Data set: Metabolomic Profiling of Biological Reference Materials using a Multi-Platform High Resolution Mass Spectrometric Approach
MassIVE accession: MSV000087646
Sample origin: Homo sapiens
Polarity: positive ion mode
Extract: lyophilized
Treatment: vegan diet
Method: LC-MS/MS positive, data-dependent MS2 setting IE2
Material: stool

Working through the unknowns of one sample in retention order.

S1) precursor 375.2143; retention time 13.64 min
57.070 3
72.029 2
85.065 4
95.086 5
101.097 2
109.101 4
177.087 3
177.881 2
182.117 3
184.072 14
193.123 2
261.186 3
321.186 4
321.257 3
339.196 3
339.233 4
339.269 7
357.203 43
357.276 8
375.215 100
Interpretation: Mass differences fit H2O to 357.203. By mass alone: 109.101 C8H13+, 95.086 C7H11+, 85.065 C5H9O+, 57.070 C4H9+.

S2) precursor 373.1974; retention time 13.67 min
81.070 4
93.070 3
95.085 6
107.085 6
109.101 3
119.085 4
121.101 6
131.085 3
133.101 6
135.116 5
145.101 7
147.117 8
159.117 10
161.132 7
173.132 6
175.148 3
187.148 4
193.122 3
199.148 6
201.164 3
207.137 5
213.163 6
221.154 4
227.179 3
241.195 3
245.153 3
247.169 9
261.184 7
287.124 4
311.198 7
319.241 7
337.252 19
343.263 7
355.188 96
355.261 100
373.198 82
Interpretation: Likely formula C20H30O5 ([M+Na]+, ion C20H30NaO5+).

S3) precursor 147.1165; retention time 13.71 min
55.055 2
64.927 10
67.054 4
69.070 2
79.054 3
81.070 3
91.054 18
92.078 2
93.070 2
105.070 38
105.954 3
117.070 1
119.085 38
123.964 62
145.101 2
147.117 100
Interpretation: Best ion formula, uncertain: C11H15+.
Peaks: m/z 67.054 C5H7+ (C6H8 lost); m/z 79.054 C6H7+ (C5H8 lost); m/z 81.070 C6H9+ (C5H6 lost); m/z 91.054 C7H7+ (C4H8 lost); m/z 105.070 C8H9+ (C3H6 lost); m/z 119.085 C9H11+ (C2H4 lost); m/z 147.117 precursor

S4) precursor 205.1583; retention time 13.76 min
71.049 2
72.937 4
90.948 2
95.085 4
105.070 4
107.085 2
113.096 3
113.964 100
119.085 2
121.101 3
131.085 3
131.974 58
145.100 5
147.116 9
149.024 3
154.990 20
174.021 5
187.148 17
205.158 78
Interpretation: Ion formula C14H21O+; adduct and structure open. Some main peaks are unassigned, so the spectrum may be mixed.

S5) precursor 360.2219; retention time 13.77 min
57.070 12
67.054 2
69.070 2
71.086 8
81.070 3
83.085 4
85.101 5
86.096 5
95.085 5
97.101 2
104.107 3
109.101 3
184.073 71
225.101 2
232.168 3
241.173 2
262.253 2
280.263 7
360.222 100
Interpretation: By mass alone: 95.085 C7H11+, 86.096 C5H12N+, 85.101 C6H13+, 83.085 C6H11+, 71.086 C5H11+, 57.070 C4H9+.

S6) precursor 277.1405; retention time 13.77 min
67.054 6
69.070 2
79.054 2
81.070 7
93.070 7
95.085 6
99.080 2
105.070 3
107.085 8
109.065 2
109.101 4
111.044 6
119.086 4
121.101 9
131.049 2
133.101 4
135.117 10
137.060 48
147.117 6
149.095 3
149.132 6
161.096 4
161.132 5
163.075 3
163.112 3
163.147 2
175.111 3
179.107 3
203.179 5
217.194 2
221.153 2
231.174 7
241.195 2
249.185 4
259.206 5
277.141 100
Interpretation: Likely formula C14H22O4 ([M+Na]+, ion C14H22NaO4+). A better scan would help confirm this.
Peaks: m/z 67.054 C5H7+; m/z 69.070 C5H9+; m/z 79.054 C6H7+ (C8H15NaO4 lost); m/z 81.070 C6H9+ (C8H13NaO4 lost); m/z 93.070 C7H9+ (C7H13NaO4 lost); m/z 95.085 C7H11+ (C7H11NaO4 lost); m/z 99.080 C6H11O+ (C8H11NaO3 lost); m/z 105.070 C8H9+ (C6H13NaO4 lost); m/z 107.085 C8H11+ (C6H11NaO4 lost); m/z 109.065 C7H9O+ (C7H13NaO3 lost); m/z 109.101 C8H13+ (C6H9NaO4 lost); m/z 111.044 C6H7O2+ (C8H15NaO2 lost); m/z 119.086 C9H11+ (C5H11NaO4 lost); m/z 121.101 C9H13+ (C5H9NaO4 lost); m/z 131.049 C9H7O+ (C5H15NaO3 lost); m/z 133.101 C10H13+ (C4H9NaO4 lost); m/z 135.117 C10H15+ (C4H7NaO4 lost); m/z 137.060 C8H9O2+ (C6H13NaO2 lost); m/z 147.117 C11H15+ (C3H7NaO4 lost); m/z 149.095 C10H13O+ (C4H9NaO3 lost); m/z 149.132 C11H17+ (C3H5NaO4 lost); m/z 161.096 C11H13O+ (C3H9NaO3 lost); m/z 161.132 C12H17+ (C2H5NaO4 lost); m/z 163.075 C10H11O2+ (C4H11NaO2 lost); m/z 163.112 C11H15O+ (C3H7NaO3 lost); m/z 163.147 C12H19+ (C2H3NaO4 lost); m/z 175.111 C12H15O+ (C2H7NaO3 lost); m/z 179.107 C11H15O2+ (C3H7NaO2 lost); m/z 277.141 precursor

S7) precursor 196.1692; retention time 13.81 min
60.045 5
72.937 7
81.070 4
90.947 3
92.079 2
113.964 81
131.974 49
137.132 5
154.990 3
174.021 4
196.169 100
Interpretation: Best ion formula, uncertain: C12H22NO+. Some main peaks are unassigned, so the spectrum may be mixed.

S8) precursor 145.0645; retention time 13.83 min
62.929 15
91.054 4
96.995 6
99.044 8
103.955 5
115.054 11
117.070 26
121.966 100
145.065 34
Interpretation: Ion formula C10H9O+; adduct and structure open. Some main peaks are unassigned, so the spectrum may be mixed.

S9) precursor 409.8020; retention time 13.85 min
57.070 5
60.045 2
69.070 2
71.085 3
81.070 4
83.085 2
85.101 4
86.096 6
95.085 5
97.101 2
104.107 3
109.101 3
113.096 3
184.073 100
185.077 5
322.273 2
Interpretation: By mass alone: 95.085 C7H11+, 86.096 C5H12N+.

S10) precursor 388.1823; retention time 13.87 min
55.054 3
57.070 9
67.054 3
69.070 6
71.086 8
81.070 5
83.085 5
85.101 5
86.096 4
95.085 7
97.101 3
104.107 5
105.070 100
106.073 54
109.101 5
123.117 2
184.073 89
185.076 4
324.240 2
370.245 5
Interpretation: By mass alone: 109.101 C8H13+, 105.070 C8H9+, 95.085 C7H11+, 85.101 C6H13+, 81.070 C6H9+, 71.086 C5H11+, 69.070 C5H9+, 57.070 C4H9+.

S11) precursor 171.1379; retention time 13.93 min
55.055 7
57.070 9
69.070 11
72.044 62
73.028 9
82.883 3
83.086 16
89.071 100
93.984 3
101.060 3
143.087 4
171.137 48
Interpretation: Likely formula C10H18O2 ([M+H]+, ion C10H19O2+).

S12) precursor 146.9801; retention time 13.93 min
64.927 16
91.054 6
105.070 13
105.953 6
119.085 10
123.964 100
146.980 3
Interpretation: Not annotated.

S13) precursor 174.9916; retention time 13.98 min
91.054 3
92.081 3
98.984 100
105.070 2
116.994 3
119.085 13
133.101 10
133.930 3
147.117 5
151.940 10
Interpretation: Likely inorganic or metal-containing ion.

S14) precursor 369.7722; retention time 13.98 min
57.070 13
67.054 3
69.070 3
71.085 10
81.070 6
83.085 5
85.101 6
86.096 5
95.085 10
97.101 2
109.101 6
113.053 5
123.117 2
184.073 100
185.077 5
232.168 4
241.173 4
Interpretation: By mass alone: 109.101 C8H13+, 95.085 C7H11+, 85.101 C6H13+, 81.070 C6H9+, 71.085 C5H11+, 57.070 C4H9+.

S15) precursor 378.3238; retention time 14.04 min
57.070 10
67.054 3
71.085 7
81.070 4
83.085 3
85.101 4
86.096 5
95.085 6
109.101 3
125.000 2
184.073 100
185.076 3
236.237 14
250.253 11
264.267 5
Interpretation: By mass alone: 95.085 C7H11+, 86.096 C5H12N+, 71.085 C5H11+, 57.070 C4H9+.

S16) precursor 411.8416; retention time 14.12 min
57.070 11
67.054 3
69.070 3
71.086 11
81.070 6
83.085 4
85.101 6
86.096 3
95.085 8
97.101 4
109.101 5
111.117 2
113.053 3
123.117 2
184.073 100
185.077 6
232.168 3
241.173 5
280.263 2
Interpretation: By mass alone: 95.085 C7H11+, 85.101 C6H13+, 81.070 C6H9+, 71.086 C5H11+, 57.070 C4H9+.
